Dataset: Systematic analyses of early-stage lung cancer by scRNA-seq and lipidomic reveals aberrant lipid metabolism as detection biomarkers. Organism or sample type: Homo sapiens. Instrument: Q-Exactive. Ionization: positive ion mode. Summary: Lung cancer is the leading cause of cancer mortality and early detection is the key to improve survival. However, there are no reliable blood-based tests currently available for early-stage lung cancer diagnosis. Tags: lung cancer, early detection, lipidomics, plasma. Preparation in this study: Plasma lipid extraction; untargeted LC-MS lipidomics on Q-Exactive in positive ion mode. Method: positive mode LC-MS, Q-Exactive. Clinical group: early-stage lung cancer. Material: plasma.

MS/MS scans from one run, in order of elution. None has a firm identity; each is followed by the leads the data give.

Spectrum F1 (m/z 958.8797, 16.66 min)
peak_list = [(85.102,505,"C6H13+"),(88.113,9999),(102.128,2624)]
Identity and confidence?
Ion formula probably C61H116NO6+. This scan alone may not settle the call.

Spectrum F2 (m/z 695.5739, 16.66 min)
peak_list = [(59.061,1994),(67.055,224,"C5H7+"),(81.071,224,"C6H9+"),(83.086,135,"C6H11+"),(91.929,314),(91.934,257),(95.086,334,"C7H11+"),(109.102,218,"C8H13+"),(133.102,173,"C10H13+"),(135.117,224,"C10H15+"),(147.118,218,"C11H15+"),(161.133,218,"C12H17+"),(206.011,137),(251.066,140),(327.230,2009,"C20H32NaO2+"),(328.234,271),(369.356,206,"C27H45+"),(399.364,198),(450.770,164),(490.898,152),(503.308,169),(695.575,9999,"precursor")]
What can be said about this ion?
A weak lead: CE 20:4, C47H76O2, [M+Na]+.

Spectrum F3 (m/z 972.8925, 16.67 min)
peak_list = [(85.102,1083,"C6H13+"),(88.113,9999),(89.116,837),(102.128,8271)]
What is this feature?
Ion formula probably C62H118NO6+. This scan alone may not settle the call.

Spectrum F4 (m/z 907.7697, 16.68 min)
peak_list = [(67.055,797,"C5H7+"),(69.071,839,"C5H9+"),(71.086,457,"C5H11+"),(74.097,742),(79.055,413,"C6H7+"),(81.071,1276,"C6H9+"),(83.086,900,"C6H11+"),(88.113,2336),(91.928,178),(91.934,553),(93.071,463,"C7H9+"),(95.086,1168,"C7H11+"),(97.102,439,"C7H13+"),(100.866,422),(107.086,178,"C8H11+"),(109.102,472,"C8H13+"),(121.102,608,"C9H13+"),(135.117,358,"C10H15+"),(603.535,923),(604.536,268),(625.513,908),(907.773,9999,"precursor")]
Best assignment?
Ion formula C57H104NaO6+; adduct and structure open.

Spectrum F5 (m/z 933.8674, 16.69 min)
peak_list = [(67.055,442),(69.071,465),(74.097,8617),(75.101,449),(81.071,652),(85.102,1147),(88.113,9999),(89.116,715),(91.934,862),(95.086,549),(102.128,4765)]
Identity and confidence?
Ion formula C59H114NO6+; adduct and structure open. The selected precursor is its M+1 isotope peak.

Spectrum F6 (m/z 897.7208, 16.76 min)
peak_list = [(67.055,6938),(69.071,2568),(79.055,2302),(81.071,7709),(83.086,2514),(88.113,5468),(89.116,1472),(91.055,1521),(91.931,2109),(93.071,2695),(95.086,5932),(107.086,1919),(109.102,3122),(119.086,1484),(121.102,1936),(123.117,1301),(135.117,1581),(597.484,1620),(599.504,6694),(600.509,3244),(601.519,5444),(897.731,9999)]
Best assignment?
Fragments with one fitting formula: 135.117 C10H15+, 123.117 C9H15+, 121.102 C9H13+, 119.086 C9H11+, 109.102 C8H13+, 107.086 C8H11+, 95.086 C7H11+, 93.071 C7H9+, 91.055 C7H7+, 88.113 C5H14N+, 83.086 C6H11+, 81.071 C6H9+, 79.055 C6H7+, 69.071 C5H9+, 67.055 C5H7+. Commonly read as 91.055 (benzyl or tropylium), though other structures fit.

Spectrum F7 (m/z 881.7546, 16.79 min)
peak_list = [(67.055,657,"C5H7+"),(69.071,1005,"C5H9+"),(71.086,529,"C5H11+"),(81.071,1061,"C6H9+"),(83.086,963,"C6H11+"),(85.102,359,"C6H13+"),(91.929,359),(93.071,352,"C7H9+"),(95.086,1456,"C7H11+"),(97.102,539,"C7H13+"),(97.975,439),(109.102,629,"C8H13+"),(111.117,197,"C8H15+"),(121.102,462,"C9H13+"),(135.117,382,"C10H15+"),(577.517,779,"C35H70NaO4+"),(580.530,367),(581.535,343,"C40H69O2+"),(599.502,657),(603.536,475),(625.520,407,"C39H70NaO4+"),(881.758,9999,"precursor")]
Annotation?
C55H102NaO6+; most likely C55H102O6 as [M+Na]+. No structure assigned. Likely class: Glycerolipids.

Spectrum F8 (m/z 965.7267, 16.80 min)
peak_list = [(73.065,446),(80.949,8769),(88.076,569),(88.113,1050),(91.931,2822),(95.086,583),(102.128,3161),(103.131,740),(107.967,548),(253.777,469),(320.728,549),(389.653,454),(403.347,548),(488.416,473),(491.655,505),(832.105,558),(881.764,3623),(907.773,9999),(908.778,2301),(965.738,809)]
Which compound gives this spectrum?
Fragments with one fitting formula: 102.128 C6H16N+, 95.086 C7H11+, 88.113 C5H14N+, 88.076 C4H10NO+.

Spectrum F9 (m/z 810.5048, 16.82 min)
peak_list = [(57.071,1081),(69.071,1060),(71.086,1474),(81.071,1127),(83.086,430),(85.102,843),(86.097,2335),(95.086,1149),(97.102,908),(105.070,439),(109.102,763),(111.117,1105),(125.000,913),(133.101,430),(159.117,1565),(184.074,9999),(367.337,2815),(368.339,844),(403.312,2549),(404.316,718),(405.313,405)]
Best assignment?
Fragments with one fitting formula: 159.117 C12H15+, 111.117 C8H15+, 109.102 C8H13+, 97.102 C7H13+, 95.086 C7H11+, 86.097 C5H12N+, 85.102 C6H13+, 81.071 C6H9+, 71.086 C5H11+, 69.071 C5H9+, 57.071 C4H9+.

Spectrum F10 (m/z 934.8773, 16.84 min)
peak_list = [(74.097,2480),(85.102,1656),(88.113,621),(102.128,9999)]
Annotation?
Fragments with one fitting formula: 102.128 C6H16N+, 88.113 C5H14N+, 85.102 C6H13+, 74.097 C4H12N+.

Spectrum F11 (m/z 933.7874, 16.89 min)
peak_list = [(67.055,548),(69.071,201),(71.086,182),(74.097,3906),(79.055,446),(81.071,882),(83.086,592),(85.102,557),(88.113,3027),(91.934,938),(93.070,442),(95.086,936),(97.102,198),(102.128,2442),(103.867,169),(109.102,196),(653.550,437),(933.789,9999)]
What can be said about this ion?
Ion formula probably C59H106NaO6+.

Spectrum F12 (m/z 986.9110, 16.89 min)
peak_list = [(85.102,1201,"C6H13+"),(88.113,1068),(91.932,620),(102.128,9999)]
What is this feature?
Ion formula probably C63H120NO6+.

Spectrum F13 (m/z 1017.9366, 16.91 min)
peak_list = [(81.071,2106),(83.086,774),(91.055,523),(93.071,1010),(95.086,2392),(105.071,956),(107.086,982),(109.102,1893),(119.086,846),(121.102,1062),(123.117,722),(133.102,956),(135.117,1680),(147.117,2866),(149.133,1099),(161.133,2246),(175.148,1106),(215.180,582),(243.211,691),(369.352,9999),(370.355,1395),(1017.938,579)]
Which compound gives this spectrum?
Fragments with one fitting formula: 161.133 C12H17+, 149.133 C11H17+, 147.117 C11H15+, 135.117 C10H15+, 133.102 C10H13+, 123.117 C9H15+, 121.102 C9H13+, 119.086 C9H11+, 109.102 C8H13+, 107.086 C8H11+, 105.071 C8H9+, 95.086 C7H11+, 93.071 C7H9+, 91.055 C7H7+, 83.086 C6H11+, 81.071 C6H9+.

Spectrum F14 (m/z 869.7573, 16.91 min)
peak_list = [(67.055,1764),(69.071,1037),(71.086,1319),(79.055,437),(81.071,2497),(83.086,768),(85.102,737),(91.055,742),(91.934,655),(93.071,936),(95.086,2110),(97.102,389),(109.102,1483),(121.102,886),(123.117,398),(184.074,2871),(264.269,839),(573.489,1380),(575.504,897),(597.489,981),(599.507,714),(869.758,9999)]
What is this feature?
Fragments with one fitting formula: 123.117 C9H15+, 121.102 C9H13+, 109.102 C8H13+, 97.102 C7H13+, 95.086 C7H11+, 93.071 C7H9+, 91.055 C7H7+, 85.102 C6H13+, 83.086 C6H11+, 81.071 C6H9+, 79.055 C6H7+, 71.086 C5H11+, 69.071 C5H9+, 67.055 C5H7+. Commonly read as 91.055 (benzyl or tropylium), though other structures fit.

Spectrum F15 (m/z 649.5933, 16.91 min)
peak_list = [(67.055,1808,"C5H7+"),(69.071,1435,"C5H9+"),(79.055,1111,"C6H7+"),(81.071,9999,"C6H9+"),(83.086,1148,"C6H11+"),(93.071,2546,"C7H9+"),(95.086,3647,"C7H11+"),(105.070,1028,"C8H9+"),(107.086,2016,"C8H11+"),(109.102,2151,"C8H13+"),(119.086,1204,"C9H11+"),(121.102,2232,"C9H13+"),(123.117,992,"C9H15+"),(133.102,1250,"C10H13+"),(135.117,1634,"C10H15+"),(147.117,1231,"C11H15+"),(161.133,871,"C12H17+"),(163.149,973,"C12H19+"),(361.311,3474,"C24H41O2+"),(369.351,1860,"C27H45+"),(373.311,1898,"C25H41O2+"),(649.593,5161,"precursor")]
What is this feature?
A weak lead: CE 18:2, C45H76O2, [M+H]+.

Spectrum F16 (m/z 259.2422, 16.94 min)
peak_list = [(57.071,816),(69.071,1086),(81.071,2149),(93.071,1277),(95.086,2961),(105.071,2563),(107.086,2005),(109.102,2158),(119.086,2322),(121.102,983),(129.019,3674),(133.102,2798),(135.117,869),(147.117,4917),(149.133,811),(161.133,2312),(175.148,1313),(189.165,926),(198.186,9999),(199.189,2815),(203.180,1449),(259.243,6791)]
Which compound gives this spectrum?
Mass differences fit C4H8 to 203.180. Fragments with one fitting formula: 161.133 C12H17+, 149.133 C11H17+, 147.117 C11H15+, 135.117 C10H15+, 133.102 C10H13+, 121.102 C9H13+, 119.086 C9H11+, 109.102 C8H13+, 107.086 C8H11+, 105.071 C8H9+, 95.086 C7H11+, 93.071 C7H9+, 81.071 C6H9+, 69.071 C5H9+, 57.071 C4H9+.

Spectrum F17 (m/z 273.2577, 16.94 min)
peak_list = [(57.071,1361,"C4H9+"),(81.071,3054,"C6H9+"),(93.071,1230,"C7H9+"),(95.050,3498),(95.086,4013,"C7H11+"),(105.045,1631),(105.070,2356,"C8H9+"),(107.086,2815,"C8H11+"),(109.102,2961,"C8H13+"),(119.086,1979,"C9H11+"),(121.102,1850,"C9H13+"),(133.102,2450,"C10H13+"),(135.117,1761,"C10H15+"),(141.001,9062),(147.117,3449,"C11H15+"),(158.028,8114),(161.133,2846,"C12H17+"),(175.149,1328,"C13H19+ loss of C7H14"),(189.164,1328,"C14H21+ loss of C6H12"),(214.090,3247),(217.195,1687,"C16H25+ loss of C4H8"),(273.258,9999,"precursor")]
Annotation?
Ion formula probably C20H33+.

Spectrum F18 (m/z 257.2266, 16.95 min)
peak_list = [(59.061,2771),(67.055,668,"C5H7+"),(81.071,1539,"C6H9+"),(91.930,597),(93.070,791,"C7H9+"),(95.086,2258,"C7H11+"),(105.071,1006,"C8H9+"),(107.086,1095,"C8H11+"),(109.102,1726,"C8H13+"),(119.086,674,"C9H11+"),(121.102,1256,"C9H13+"),(123.117,557,"C9H15+"),(133.101,900,"C10H13+"),(135.117,1792,"C10H15+"),(147.117,2597,"C11H15+"),(149.133,1463,"C11H17+"),(161.133,2712,"C12H17+ loss of C7H12"),(175.149,1991,"C13H19+ loss of C6H10"),(187.148,556,"C14H19+ loss of C5H10"),(198.186,6777),(201.164,1082,"C15H21+ loss of C4H8"),(257.227,9999,"precursor")]
Identity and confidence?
Ion formula C19H29+; adduct and structure open.
Possible structures (probability): CC12C=CCC1C1CC=C3CCCCC3(C)C1CC2 as [M+H]+ (0.21); Androstenol, CC12C=CCC1C1CCC3CC(O)CCC3(C)C1CC2 as [M+H-H2O]+ (0.07); Androstane-3,17-diol, CC12CCC3C(CCC4CC(O)CCC43C)C1CCC2O as [M+H-2H2O]+ (0.06); CC12CCCC=C1CCC1C2CCC2(C)C(O)CCC12 as [M+H-H2O]+ (0.04); something else (0.62)

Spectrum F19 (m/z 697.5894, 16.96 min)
peak_list = [(59.061,972),(81.071,300,"C6H9+"),(109.102,204,"C8H13+"),(111.118,172,"C8H15+"),(133.102,198,"C10H13+"),(161.132,209),(225.043,241),(245.060,154),(279.099,164),(295.102,195),(329.247,1349),(697.590,9999,"precursor")]
What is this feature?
C47H78NaO2+; most likely C47H78O2 as [M+Na]+. No structure assigned. Likely class: Steroids and steroid derivatives. This scan alone may not settle the call.

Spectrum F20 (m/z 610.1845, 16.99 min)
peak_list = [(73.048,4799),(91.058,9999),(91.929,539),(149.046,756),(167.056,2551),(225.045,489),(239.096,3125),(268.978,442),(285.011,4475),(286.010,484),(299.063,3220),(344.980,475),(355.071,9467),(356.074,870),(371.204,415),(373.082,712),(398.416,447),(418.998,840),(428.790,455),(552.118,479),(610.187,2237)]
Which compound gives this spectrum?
Likely siloxane background ion.

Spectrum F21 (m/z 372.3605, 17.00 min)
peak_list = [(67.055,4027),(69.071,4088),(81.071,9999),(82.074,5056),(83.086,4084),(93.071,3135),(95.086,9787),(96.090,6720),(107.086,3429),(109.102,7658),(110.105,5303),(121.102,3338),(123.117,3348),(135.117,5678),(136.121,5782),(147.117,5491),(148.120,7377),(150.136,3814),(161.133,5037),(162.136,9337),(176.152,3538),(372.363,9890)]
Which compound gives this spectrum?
Fragments with one fitting formula: 161.133 C12H17+, 147.117 C11H15+, 135.117 C10H15+, 123.117 C9H15+, 121.102 C9H13+, 109.102 C8H13+, 107.086 C8H11+, 95.086 C7H11+, 93.071 C7H9+, 83.086 C6H11+, 81.071 C6H9+, 69.071 C5H9+, 67.055 C5H7+.

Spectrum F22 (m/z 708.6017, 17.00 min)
peak_list = [(59.061,8832),(69.071,1192,"C5H9+"),(81.071,2409,"C6H9+"),(83.086,1444,"C6H11+"),(95.086,2849,"C7H11+"),(105.071,1921,"C8H9+"),(107.086,1250,"C8H11+"),(109.102,1749,"C8H13+"),(121.102,1224,"C9H13+"),(133.102,1277,"C10H13+"),(145.101,1616,"C11H13+"),(147.117,1526,"C11H15+"),(159.117,4585,"C12H15+"),(161.133,1629,"C12H17+"),(173.133,1379,"C13H17+"),(367.337,9999,"C27H43+"),(368.339,1255),(399.363,5258),(403.313,6391),(404.313,1213),(623.579,1623),(655.604,2759)]
Best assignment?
Ion formula probably C44H83ClNO3+.
